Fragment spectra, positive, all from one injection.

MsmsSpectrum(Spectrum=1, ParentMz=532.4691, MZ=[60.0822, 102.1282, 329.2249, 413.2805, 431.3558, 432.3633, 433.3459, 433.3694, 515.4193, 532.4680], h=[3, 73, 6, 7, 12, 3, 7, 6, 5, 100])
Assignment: By mass alone: 102.1282 C6H16N+. Candidate ion formulas, none certain: C34H62NO3+ 0.16. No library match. tR 5.5 min.

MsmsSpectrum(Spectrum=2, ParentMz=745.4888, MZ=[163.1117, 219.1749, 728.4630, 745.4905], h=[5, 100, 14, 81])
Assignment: Losses from the precursor: NH3 to 728.4630. Tentatively CC(C)(C)c1cc(Cn2c(=O)n(Cc3cc(C(C)(C)C)c(O)c(C(C)(C)C)c3)c(=O)n(Cc3cc(C(C)(C)C)c(O)c(C(C)(C)C)c3)c2=O)ccc1O (C44H61N3O6, [M+NH4]+). tR 4.3 min.
Structure candidates for C44H61N3O6 [M+NH4]+, most likely first: 67% CC(C)(C)c1cc(Cn2c(=O)n(Cc3cc(C(C)(C)C)c(O)c(C(C)(C)C)c3)c(=O)n(Cc3cc(C(C)(C)C)c(O)c(C(C)(C)C)c3)c2=O)ccc1O; 33% something else

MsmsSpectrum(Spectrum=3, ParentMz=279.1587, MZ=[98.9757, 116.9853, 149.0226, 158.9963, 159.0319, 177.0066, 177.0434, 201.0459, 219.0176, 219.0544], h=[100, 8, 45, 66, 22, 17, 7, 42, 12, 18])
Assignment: Likely calcium adduct ion: CaC10H27N2O4+. tR 4.0 min.

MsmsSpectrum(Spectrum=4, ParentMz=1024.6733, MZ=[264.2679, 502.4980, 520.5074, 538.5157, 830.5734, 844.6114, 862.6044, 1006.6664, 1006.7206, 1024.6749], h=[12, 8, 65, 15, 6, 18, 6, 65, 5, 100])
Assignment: Losses from the precursor: H2O to 1006.6664, C6H12O6 to 844.6114. [M+H]+ of C52H97NO18; a weak lead is iGb3Cer d18:1/16:0, CCCCCCCCCCCCCC=CC(O)C(COC1OC(CO)C(OC2OC(CO)C(O)C(OC3OC(CO)C(O)C(O)C3O)C2O)C(O)C1O)NC(=O)CCCCCCCCCCCCCCC or something close to it. tR 5.7 min.
Structure candidates for C52H97NO18 [M+H]+, most likely first: 27% CCCCCCCCCCCCCC=CC(O)C(COC1OC(CO)C(OC2OC(CO)C(OC3OC(CO)C(O)C(O)C3O)C(O)C2O)C(O)C1O)NC(=O)CCCCCCCCCCCCCCC; 7% iGb3Cer d18:1/16:0, CCCCCCCCCCCCCC=CC(O)C(COC1OC(CO)C(OC2OC(CO)C(O)C(OC3OC(CO)C(O)C(O)C3O)C2O)C(O)C1O)NC(=O)CCCCCCCCCCCCCCC; 4% CCCCCCCCCCCCCC=CC(O)C(COC1OC(COC2OC(COC3OC(CO)C(O)C(O)C3O)C(O)C(O)C2O)C(O)C(O)C1O)NC(=O)CCCCCCCCCCCCCCC; 62% something else

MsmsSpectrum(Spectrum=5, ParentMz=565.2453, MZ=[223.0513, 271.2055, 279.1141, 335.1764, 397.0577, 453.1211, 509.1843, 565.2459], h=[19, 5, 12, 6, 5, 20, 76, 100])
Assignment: Losses from the precursor: C4H8 to 509.1843. Tentative composition C29H43O7P2+. tR 4.8 min.

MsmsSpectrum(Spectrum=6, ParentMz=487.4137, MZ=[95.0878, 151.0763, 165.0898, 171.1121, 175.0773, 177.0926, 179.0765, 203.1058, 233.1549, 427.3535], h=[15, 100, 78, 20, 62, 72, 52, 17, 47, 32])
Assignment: Tentative composition C32H55O3+. This scan alone may not settle the call. tR 5.9 min.

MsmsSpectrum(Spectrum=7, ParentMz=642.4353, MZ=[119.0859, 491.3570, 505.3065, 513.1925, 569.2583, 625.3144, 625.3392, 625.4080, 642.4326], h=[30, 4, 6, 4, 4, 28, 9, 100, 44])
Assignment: By mass alone: 119.0859 C9H11+. Candidate ion formulas, none certain: C38H60NO7+ 0.73. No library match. tR 4.7 min.

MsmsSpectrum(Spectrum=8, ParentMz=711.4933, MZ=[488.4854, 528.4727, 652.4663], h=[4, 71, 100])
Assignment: Tentative composition C42H67N2O7+. This ion alone may not settle the call. tR 5.5 min.

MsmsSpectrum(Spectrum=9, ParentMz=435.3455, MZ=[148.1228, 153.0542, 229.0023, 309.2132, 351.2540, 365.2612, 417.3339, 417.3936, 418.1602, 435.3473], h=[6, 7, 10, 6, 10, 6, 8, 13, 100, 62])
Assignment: Tentative composition C27H47O4+. This scan alone may not settle the call. tR 4.6 min.

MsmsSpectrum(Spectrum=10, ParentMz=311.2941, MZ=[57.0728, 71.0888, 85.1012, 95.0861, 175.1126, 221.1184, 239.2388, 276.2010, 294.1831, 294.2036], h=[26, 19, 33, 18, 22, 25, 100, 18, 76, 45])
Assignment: By mass alone: 95.0861 C7H11+, 85.1012 C6H13+. Formula: undetermined. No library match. tR 4.0 min.

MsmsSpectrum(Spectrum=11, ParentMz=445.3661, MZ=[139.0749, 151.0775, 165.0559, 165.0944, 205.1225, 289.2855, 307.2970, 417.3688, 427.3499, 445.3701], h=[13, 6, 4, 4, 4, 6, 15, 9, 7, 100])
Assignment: The ion is C29H49O3+. This scan alone may not settle the call. tR 5.1 min.

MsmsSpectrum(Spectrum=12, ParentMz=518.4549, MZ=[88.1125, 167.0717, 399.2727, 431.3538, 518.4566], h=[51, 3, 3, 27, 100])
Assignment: By mass alone: 88.1125 C5H14N+. Candidate ion formulas, none certain: C33H60NO3+ 0.72. The first would be C33H59NO3 as [M+H]+. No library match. tR 5.5 min.

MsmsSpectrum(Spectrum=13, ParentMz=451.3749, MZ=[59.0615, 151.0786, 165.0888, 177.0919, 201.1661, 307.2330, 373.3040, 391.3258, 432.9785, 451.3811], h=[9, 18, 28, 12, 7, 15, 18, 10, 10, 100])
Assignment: Formula: undetermined. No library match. tR 5.6 min.

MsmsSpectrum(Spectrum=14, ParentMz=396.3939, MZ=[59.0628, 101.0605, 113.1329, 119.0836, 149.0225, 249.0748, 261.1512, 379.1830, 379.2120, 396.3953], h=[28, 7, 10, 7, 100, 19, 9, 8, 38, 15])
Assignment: By mass alone: 113.1329 C8H17+, 101.0605 C5H9O2+. Formula: undetermined. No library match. tR 4.6 min.

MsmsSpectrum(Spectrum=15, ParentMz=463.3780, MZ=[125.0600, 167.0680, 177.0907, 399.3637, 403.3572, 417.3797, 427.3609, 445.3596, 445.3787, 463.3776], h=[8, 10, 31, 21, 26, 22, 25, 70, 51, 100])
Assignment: Losses from the precursor: C2H4O2 to 403.3572, CH2O2 + H2O to 399.3637. Tentative composition C29H51O4+. tR 5.1 min.

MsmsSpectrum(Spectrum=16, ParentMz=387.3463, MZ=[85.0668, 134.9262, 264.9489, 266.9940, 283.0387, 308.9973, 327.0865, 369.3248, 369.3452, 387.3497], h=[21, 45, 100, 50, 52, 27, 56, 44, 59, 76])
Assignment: The ion is C23H47O4+. This scan alone may not settle the call. tR 4.1 min.

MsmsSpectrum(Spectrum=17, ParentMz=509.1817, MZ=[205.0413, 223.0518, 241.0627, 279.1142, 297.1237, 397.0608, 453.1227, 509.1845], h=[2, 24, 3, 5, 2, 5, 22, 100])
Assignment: Likely metal adduct ion. tR 4.9 min.

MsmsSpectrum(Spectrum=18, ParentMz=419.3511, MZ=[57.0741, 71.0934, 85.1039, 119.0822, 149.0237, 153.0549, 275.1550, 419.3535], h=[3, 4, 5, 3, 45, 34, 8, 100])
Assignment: Tentative composition C27H47O3+. This spectrum alone may not be enough to confirm it. tR 5.2 min.

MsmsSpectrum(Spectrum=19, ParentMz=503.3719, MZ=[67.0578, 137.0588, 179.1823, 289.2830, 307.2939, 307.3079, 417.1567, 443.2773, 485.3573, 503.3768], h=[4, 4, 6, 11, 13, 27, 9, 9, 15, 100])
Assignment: Tentative composition C31H51O5+. This scan alone may not settle the call. tR 4.7 min.

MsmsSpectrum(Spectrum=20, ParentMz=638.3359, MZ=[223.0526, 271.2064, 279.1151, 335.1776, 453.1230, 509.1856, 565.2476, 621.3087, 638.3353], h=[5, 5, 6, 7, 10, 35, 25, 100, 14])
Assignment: Tentative composition C33H54NO7P2+. tR 4.9 min.
Structure candidates for C33H50O7P2 [M+NH4]+, most likely first: 39% CC(C)(C)c1ccc(OP2OCC3(CO2)COP(=O)(Oc2ccc(C(C)(C)C)cc2C(C)(C)C)OC3)c(C(C)(C)C)c1; 61% something else

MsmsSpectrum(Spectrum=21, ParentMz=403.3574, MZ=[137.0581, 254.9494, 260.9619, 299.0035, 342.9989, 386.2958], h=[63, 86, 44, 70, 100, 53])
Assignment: Tentative composition C27H47O2+. This scan alone may not settle the call. tR 4.1 min.

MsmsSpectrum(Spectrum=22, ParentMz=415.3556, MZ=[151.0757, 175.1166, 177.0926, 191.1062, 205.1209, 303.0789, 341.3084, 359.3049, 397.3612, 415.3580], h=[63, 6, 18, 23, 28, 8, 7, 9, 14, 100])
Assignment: The ion is C28H47O2+. This scan alone may not settle the call. tR 5.1 min.
Structure candidates for C28H46O2 [M+H]+, most likely first: 15% CC(C)=CCCC(C)CCCC(C)CCCC1(C)CCc2cc(O)c(C)c(C)c2O1; 7% CC(=CCCC(C)CCCC1(C)CCc2c(C)c(O)cc(C)c2O1)CCCC(C)C; 6% CC(=CCC1=CC(=O)C(C)=C(C)C1=O)CCCC(C)CCCC(C)CCCC(C)C; 72% something else

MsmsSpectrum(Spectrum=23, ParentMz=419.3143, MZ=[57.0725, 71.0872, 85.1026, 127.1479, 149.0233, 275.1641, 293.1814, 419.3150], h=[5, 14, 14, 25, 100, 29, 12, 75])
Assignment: The ion is C26H43O4+. This scan alone may not settle the call. tR 4.9 min.
Structure candidates for C26H42O4 [M+H]+, most likely first: 14% Diisononyl phthalate, CC(C)CCCCCCOC(=O)c1ccccc1C(=O)OCCCCCCC(C)C; 4% Octyl decyl phthalate, CCCCCCCCCCOC(=O)c1ccccc1C(=O)OCCCCCCCC; 3% Dinonyl phthalate, CCCCCCCCCOC(=O)c1ccccc1C(=O)OCCCCCCCCC; 79% something else

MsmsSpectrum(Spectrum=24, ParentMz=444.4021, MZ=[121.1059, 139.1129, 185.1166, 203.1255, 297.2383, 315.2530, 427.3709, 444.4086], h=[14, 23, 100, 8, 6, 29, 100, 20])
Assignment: Tentative composition C26H54NO4+. This ion alone may not settle the call. tR 5.6 min.

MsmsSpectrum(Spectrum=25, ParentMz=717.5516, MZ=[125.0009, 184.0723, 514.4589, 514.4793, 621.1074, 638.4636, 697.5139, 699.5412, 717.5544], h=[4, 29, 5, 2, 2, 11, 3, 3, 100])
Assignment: Tentative composition C39H78N2O7P+. This scan alone may not settle the call. tR 5.1 min.

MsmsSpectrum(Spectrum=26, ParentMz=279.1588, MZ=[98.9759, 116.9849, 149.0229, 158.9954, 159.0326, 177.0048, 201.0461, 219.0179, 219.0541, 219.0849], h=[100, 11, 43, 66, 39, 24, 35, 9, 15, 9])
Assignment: Likely calcium adduct ion: CaC10H27N2O4+. tR 5.1 min.

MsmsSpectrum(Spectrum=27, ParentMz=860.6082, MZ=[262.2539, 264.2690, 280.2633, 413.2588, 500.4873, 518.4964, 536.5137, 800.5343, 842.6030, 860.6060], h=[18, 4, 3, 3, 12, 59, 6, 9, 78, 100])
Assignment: Losses from the precursor: H2O to 842.6030. A weak lead: Hex2Cer 34:2;O2, C46H85NO13, [M+H]+. tR 5.4 min.

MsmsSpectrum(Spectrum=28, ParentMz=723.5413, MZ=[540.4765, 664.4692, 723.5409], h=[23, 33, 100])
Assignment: Losses from the precursor: C3H9N to 664.4692. A weak lead: SM 34:2;O2, C39H77N2O6P, [M+Na]+. tR 5.3 min.

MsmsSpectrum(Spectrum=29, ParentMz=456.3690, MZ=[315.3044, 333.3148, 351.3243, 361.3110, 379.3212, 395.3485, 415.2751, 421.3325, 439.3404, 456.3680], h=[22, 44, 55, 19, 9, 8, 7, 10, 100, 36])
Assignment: C26H50NO5+; most likely C26H46O5 as [M+NH4]+. No structure assigned. tR 4.1 min.

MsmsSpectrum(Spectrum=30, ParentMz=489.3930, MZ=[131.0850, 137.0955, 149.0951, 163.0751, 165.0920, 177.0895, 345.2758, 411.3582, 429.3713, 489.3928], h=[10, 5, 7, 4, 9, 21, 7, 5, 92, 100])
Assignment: Tentative composition C31H53O4+. This scan alone may not settle the call. tR 5.8 min.

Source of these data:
Organism: Homo sapiens
Clinical group: control
Material: plasma
Data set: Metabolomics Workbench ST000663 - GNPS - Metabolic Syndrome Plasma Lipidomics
